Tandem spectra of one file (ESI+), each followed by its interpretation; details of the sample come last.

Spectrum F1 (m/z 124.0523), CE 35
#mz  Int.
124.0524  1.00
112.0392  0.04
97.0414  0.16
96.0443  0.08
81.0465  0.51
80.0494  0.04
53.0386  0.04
Mass differences fit HCN to 97.0414, HNCO to 81.0465. Fragments with one fitting formula: 96.0443 C5H6NO+, 80.0494 C5H6N+, 53.0386 C4H5+. Tentative formulas, best first: C3H11NO2P+, score 0.14. Eluted at 7.3 min.

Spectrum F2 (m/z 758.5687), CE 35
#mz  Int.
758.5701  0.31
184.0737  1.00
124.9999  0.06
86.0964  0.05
Ion C42H81NO8P+, likely [M+H]+ of C42H80NO8P; structure open. Likely class: Glycerophospholipids. Eluted at 7.3 min.
Peak assignments: m/z 86.0964 C5H12N+; m/z 124.9999 C2H6O4P+; m/z 184.0737 C5H15NO4P+; m/z 758.5701 C42H81NO8P+ precursor

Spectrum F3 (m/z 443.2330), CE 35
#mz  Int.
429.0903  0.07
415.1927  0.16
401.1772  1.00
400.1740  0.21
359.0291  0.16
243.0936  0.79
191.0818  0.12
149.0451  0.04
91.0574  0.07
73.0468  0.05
The ion is C28H31N2O3+. This scan alone may not settle the call. Much of the strong signal is not assigned to this ion. Eluted at 7.3 min.

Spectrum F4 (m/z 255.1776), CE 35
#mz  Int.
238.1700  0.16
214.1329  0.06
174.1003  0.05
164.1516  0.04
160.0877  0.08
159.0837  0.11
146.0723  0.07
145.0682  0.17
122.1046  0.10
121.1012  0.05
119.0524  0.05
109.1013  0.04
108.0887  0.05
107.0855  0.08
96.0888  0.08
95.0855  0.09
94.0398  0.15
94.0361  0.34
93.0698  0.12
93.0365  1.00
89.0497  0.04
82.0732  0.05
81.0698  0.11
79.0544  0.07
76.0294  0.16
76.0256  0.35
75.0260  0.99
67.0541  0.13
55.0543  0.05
Fragments with one fitting formula: 107.0855 C8H11+, 95.0855 C7H11+, 93.0698 C7H9+, 81.0698 C6H9+, 79.0544 C6H7+, 67.0541 C5H7+, 55.0543 C4H7+. Eluted at 7.3 min.

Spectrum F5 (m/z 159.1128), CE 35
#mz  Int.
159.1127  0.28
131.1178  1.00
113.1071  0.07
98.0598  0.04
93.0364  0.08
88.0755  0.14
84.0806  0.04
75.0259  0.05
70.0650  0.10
Likely 4-(2-hydroxyethyl)piperazine-1-carbaldehyde, O=CN1CCN(CCO)CC1 (C7H14N2O2, [M+H]+). Likely class: Diazinanes. Eluted at 7.3 min.
Candidates for C7H14N2O2 [M+H]+, with the chance of each: 4-(2-hydroxyethyl)piperazine-1-carbaldehyde, O=CN1CCN(CCO)CC1 (73%); 1-(2-hydroxyethyl)-3-methylpiperazin-2-one, CC1NCCN(CCO)C1=O (3%); other (24%)
Peak assignments: m/z 70.0650 C4H8N+ loss of C3H7NO2; m/z 84.0806 C5H10N+ loss of C2H5NO2; m/z 88.0755 C4H10NO+ loss of C3H5NO; m/z 98.0598 C5H8NO+ loss of C2H7NO; m/z 113.1071 C6H13N2+ loss of CH2O2; m/z 131.1178 C6H15N2O+ loss of CO; m/z 159.1127 C7H15N2O2+ precursor

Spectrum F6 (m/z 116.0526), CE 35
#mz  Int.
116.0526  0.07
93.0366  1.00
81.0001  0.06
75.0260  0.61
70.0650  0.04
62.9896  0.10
Reads as aluminium adduct ion (AlC3H9N2O+). Eluted at 7.3 min.

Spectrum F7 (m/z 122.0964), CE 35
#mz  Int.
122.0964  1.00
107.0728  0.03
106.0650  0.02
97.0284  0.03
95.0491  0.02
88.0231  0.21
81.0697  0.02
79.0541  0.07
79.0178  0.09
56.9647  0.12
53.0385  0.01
Ion C8H12N+, likely [M+H]+ of C8H11N; structure open. Eluted at 7.3 min.

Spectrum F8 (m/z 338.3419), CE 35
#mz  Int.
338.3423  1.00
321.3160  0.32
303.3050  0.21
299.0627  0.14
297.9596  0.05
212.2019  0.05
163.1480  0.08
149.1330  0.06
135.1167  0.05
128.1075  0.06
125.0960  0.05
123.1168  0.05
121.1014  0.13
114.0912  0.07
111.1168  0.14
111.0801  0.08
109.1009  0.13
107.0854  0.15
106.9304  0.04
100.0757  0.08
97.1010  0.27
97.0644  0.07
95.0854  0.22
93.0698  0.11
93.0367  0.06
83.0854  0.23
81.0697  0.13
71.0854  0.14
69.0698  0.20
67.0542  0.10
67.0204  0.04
Ion C22H44NO+, likely [M+H]+ of C22H43NO; structure open. Eluted at 7.3 min.
Peak assignments: m/z 67.0542 C5H7+; m/z 69.0698 C5H9+; m/z 71.0854 C5H11+; m/z 81.0697 C6H9+; m/z 83.0854 C6H11+; m/z 93.0698 C7H9+; m/z 95.0854 C7H11+; m/z 97.0644 C6H9O+; m/z 97.1010 C7H13+; m/z 100.0757 C5H10NO+; m/z 107.0854 C8H11+; m/z 109.1009 C8H13+; m/z 111.0801 C7H11O+; m/z 111.1168 C8H15+; m/z 114.0912 C6H12NO+; m/z 121.1014 C9H13+; m/z 123.1168 C9H15+; m/z 125.0960 C8H13O+; m/z 128.1075 C7H14NO+; m/z 135.1167 C10H15+; m/z 149.1330 C11H17+; m/z 163.1480 C12H19+; m/z 303.3050 C22H39+ loss of H2O + NH3; m/z 321.3160 C22H41O+ loss of NH3; m/z 338.3423 C22H44NO+ precursor

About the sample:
Organism or sample type: Homo sapiens
Instrument: Thermo Orbitrap Fusion Lumos Tribrid
This injection: clinical group: leukemia; material: pre-infusion CD19 CAR-T cells; method: reversed-phase positive mode; outcome: Short term responders; sample source: CAR-T cells
Project: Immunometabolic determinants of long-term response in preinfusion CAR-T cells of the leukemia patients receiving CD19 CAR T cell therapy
